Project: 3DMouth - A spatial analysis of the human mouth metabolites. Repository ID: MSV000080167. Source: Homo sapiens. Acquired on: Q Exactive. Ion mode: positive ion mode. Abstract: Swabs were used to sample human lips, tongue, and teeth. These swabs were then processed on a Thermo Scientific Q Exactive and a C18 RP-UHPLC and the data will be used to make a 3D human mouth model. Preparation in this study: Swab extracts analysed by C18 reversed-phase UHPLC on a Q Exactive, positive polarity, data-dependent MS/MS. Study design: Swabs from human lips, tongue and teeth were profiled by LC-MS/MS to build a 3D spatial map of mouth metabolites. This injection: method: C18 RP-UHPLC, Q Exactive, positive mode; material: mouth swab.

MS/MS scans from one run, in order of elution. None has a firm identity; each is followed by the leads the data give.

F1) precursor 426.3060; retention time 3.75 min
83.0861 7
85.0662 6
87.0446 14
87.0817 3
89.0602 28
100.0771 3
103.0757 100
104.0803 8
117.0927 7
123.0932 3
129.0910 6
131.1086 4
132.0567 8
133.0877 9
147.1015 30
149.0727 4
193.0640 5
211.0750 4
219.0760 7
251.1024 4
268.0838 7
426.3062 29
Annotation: Likely formula C20H40O8 ([M+NH4]+, ion C20H44NO8+).
Annotated peaks: 83.0861 = C6H11+ | 85.0662 = C5H9O+ | 87.0446 = C4H7O2+ | 89.0602 = C4H9O2+ | 103.0757 = C5H11O2+ | 117.0927 = C6H13O2+ | 129.0910 = C7H13O2+ | 147.1015 = C7H15O3+ | 426.3062 = C20H44NO8+ (precursor)

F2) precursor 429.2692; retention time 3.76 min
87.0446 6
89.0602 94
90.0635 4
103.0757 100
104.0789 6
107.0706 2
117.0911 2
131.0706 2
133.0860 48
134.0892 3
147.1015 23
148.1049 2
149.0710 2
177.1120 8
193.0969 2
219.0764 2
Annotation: Likely nonaethylene glycol monomethyl ether, COCCOCCOCCOCCOCCOCCOCCOCCOCCO (C19H40O10, [M+H]+). Likely class: Organooxygen compounds.
Annotated peaks: 87.0446 = C4H7O2+ | 89.0602 = C4H9O2+ | 103.0757 = C5H11O2+ (piece *CCOCCOC) | 147.1015 = C7H15O3+ (piece *CCOCCOCCOC) | 177.1120 = C8H17O4+
Chance of each structure for C19H40O10 [M+H]+: 0.76 nonaethylene glycol monomethyl ether, COCCOCCOCCOCCOCCOCCOCCOCCOCCO | 0.24 other

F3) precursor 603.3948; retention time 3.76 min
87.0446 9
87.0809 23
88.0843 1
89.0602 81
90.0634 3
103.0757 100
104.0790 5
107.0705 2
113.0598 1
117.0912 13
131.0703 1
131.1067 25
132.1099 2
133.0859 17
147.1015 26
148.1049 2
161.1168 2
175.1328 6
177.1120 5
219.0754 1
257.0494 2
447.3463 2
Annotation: Tentative composition C28H59O13+. Likely class: Organooxygen compounds.
Annotated peaks: 87.0446 = C4H7O2+ | 87.0809 = C5H11O+ | 89.0602 = C4H9O2+ | 103.0757 = C5H11O2+ | 117.0912 = C6H13O2+ | 131.1067 = C7H15O2+ | 147.1015 = C7H15O3+ | 175.1328 = C9H19O3+ | 177.1120 = C8H17O4+

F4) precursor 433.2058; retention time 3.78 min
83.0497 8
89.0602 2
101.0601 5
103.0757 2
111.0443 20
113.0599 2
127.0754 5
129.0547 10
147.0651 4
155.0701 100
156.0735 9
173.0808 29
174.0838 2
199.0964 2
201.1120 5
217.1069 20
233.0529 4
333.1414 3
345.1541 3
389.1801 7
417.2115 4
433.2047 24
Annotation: Tentatively 1,4,7,14,17,20-hexaoxacyclohexacosane-8,13,21,26-tetrone, O=C1CCCCC(=O)OCCOCCOC(=O)CCCCC(=O)OCCOCCO1 (C20H32O10, [M+H]+). Likely class: Carboxylic acids and derivatives.
Annotated peaks: 83.0497 = C5H7O+ | 101.0601 = C5H9O2+ | 111.0443 = C6H7O2+ | 127.0754 = C7H11O2+ | 129.0547 = C6H9O3+ | 147.0651 = C6H11O4+ | 201.1120 = C10H17O4+ | 217.1069 = C10H17O5+ | 233.0529 = C5H13O10+ | 389.1801 = C18H29O9+ loss of C2H4O | 433.2047 = C20H33O10+ (precursor)
Chance of each structure for C20H32O10 [M+H]+: 0.66 1,4,7,14,17,20-hexaoxacyclohexacosane-8,13,21,26-tetrone, O=C1CCCCC(=O)OCCOCCOC(=O)CCCCC(=O)OCCOCCO1 | 0.34 other

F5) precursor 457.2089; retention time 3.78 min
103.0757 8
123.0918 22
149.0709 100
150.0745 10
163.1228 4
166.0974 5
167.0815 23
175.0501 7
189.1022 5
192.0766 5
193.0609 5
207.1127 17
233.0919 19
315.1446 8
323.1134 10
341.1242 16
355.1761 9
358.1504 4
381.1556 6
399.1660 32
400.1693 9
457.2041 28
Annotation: Tentative composition C20H34NaO10+. Another ion of the same compound would help confirm this.

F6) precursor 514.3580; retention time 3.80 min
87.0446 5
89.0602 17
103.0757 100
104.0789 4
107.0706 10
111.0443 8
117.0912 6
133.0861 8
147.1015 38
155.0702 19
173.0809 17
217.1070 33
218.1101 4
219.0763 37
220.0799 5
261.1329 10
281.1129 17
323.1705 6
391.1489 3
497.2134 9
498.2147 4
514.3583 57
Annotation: Tentative composition C24H52NO10+. Another ion of the same compound would help confirm this.
Annotated peaks: 87.0446 = C4H7O2+ | 89.0602 = C4H9O2+ | 103.0757 = C5H11O2+ | 107.0706 = C4H11O3+ | 111.0443 = C6H7O2+ | 117.0912 = C6H13O2+ | 147.1015 = C7H15O3+ | 217.1070 = C10H17O5+ | 261.1329 = C12H21O6+ | 514.3583 = C24H52NO10+ (precursor)

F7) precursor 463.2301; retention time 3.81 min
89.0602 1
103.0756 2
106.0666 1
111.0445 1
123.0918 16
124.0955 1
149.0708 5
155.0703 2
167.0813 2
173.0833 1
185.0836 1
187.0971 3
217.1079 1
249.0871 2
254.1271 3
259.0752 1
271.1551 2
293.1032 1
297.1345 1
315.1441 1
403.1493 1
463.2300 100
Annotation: Tentative composition C20H40KO9+. Another ion of the same compound would help confirm this.

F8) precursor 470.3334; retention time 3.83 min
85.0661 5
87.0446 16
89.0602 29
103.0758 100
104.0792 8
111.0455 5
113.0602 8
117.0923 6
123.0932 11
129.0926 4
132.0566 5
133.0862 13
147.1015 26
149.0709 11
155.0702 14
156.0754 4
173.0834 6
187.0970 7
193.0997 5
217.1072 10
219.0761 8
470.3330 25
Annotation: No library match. Formula: undetermined. By mass alone: 123.0932 C7H11N2+, 111.0455 C6H7O2+, 89.0602 C4H9O2+, 87.0446 C4H7O2+, 85.0661 C5H9O+. Possible markers: 89.0602 (polyethylene glycol unit).

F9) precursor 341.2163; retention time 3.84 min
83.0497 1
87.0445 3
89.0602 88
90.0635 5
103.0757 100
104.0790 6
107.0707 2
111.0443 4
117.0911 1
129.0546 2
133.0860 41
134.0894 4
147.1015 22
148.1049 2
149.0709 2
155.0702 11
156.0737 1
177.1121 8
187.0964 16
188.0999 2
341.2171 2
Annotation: Tentatively COCCOCCOCCOCCOCCOCCOCCO or a related isomer (C15H32O8, [M+H]+). Likely class: Organooxygen compounds.
Annotated peaks: 89.0602 = C4H9O2+ | 103.0757 = C5H11O2+ | 147.1015 = C7H15O3+ | 177.1121 = C8H17O4+ | 187.0964 = C9H15O4+ | 341.2171 = C15H33O8+ (precursor)
Chance of each structure for C15H32O8 [M+H]+: 0.49 COCCOCCOCCOCCOCCOCCOCCO | 0.51 other

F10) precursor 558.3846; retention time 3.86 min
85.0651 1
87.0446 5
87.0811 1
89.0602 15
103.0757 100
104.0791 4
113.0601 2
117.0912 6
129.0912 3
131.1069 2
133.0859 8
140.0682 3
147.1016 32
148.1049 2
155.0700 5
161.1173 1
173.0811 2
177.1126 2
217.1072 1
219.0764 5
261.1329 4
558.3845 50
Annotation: Likely formula C26H52O11 ([M+NH4]+, ion C26H56NO11+).
Annotated peaks: 87.0446 = C4H7O2+ | 89.0602 = C4H9O2+ | 103.0757 = C5H11O2+ | 117.0912 = C6H13O2+ | 147.1016 = C7H15O3+ | 558.3845 = C26H56NO11+ (precursor)
Chance of each structure: 0.08 COCCOCCOCCOCCOCCOCCOCCOCCOCCCCC(=O)OC(C)(C)C as [M+NH4]+ (in silico) | 0.07 CCCNCCOCCOCCOCCOCCOCCOCCOCCOCCOCCOCCOC as [M+H]+ | 0.03 COCCOCCOCCOCCOCCOCCOCCOCCOC(C)C(=O)OC(C)CC(C)C as [M+NH4]+ | 0.82 other

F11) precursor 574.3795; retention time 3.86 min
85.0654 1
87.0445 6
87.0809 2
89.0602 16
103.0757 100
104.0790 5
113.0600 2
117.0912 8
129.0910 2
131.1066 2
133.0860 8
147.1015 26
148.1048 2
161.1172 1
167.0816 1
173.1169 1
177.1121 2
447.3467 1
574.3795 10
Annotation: Tentatively C=CCOCCOCCOCCOCCOCCOCCOCCOCCOCCOCCOCCOC (C26H52O12, [M+NH4]+). Likely class: Organooxygen compounds.
Annotated peaks: 87.0445 = C4H7O2+ | 89.0602 = C4H9O2+ | 103.0757 = C5H11O2+ | 117.0912 = C6H13O2+ | 147.1015 = C7H15O3+ | 574.3795 = C26H56NO12+ (precursor)
Chance of each structure for C26H52O12 [M+NH4]+: 0.50 C=CCOCCOCCOCCOCCOCCOCCOCCOCCOCCOCCOCCOC | 0.06 COCCOCCOCCOCCOCCOCCOCCOCCOCCOCCOC1CCCCO1 | 0.05 COCCOCCOCCOCCOCCOCCOCCOCCOCCOCCC(=O)OC(C)(C)C | 0.39 other

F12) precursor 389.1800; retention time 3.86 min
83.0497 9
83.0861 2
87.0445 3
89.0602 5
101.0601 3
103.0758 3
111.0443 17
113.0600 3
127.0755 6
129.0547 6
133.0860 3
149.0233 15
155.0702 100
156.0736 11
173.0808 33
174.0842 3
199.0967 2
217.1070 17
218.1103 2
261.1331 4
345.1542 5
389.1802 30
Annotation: Tentatively 1,4,7,14,17-pentaoxacyclotricosane-8,13,18,23-tetrone, O=C1CCCCC(=O)OCCOC(=O)CCCCC(=O)OCCOCCO1 (C18H28O9, [M+H]+).
Annotated peaks: 83.0497 = C5H7O+ | 89.0602 = C4H9O2+ | 111.0443 = C6H7O2+ | 127.0755 = C7H11O2+ | 129.0547 = C6H9O3+ | 149.0233 = C8H5O3+ | 217.1070 = C10H17O5+ | 261.1331 = C12H21O6+ | 345.1542 = C16H25O8+ loss of C2H4O | 389.1802 = C18H29O9+ (precursor)
Chance of each structure for C18H28O9 [M+H]+: 0.65 1,4,7,14,17-pentaoxacyclotricosane-8,13,18,23-tetrone, O=C1CCCCC(=O)OCCOC(=O)CCCCC(=O)OCCOCCO1 | 0.35 other

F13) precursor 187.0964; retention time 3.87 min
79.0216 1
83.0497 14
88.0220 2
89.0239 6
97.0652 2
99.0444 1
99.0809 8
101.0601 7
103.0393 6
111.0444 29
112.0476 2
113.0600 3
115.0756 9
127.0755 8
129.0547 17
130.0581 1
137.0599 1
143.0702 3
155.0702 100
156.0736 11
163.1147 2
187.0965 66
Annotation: Likely formula C9H14O4 ([M+H]+, ion C9H15O4+).
Annotated peaks: 83.0497 = C5H7O+ | 89.0239 = C3H5O3+ loss of C6H10O | 99.0809 = C6H11O+ loss of C3H4O3 | 101.0601 = C5H9O2+ loss of C4H6O2 | 103.0393 = C4H7O3+ loss of C5H8O | 111.0444 = C6H7O2+ loss of C3H8O2 | 115.0756 = C6H11O2+ loss of C3H4O2 | 127.0755 = C7H11O2+ loss of C2H4O2 | 129.0547 = C6H9O3+ loss of C3H6O | 187.0965 = C9H15O4+ (precursor)

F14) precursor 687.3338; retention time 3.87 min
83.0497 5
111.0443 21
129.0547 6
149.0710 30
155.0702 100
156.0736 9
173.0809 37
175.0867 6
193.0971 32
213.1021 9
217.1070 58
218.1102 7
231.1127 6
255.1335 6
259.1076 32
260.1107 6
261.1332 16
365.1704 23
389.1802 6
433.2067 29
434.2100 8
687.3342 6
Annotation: Tentative composition C32H51N2O14+.
Annotated peaks: 83.0497 = C5H7O+ | 111.0443 = C6H7O2+ | 129.0547 = C6H9O3+ | 149.0710 = C8H9N2O+ | 193.0971 = C10H13N2O2+ | 213.1021 = C13H13N2O+ | 217.1070 = C10H17O5+ | 231.1127 = C13H15N2O2+ | 255.1335 = C12H19N2O4+ | 259.1076 = C14H15N2O3+ | 261.1332 = C12H21O6+ | 365.1704 = C18H25N2O6+ | 687.3342 = C32H51N2O14+ (precursor)

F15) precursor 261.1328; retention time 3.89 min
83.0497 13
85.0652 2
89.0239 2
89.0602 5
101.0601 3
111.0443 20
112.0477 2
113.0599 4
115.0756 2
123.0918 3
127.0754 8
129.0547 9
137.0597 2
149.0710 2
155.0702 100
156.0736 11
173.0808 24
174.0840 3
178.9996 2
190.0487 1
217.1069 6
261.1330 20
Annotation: Probably not a sample metabolite as such: magnesium adduct ion, MgC12H19N3O2+.
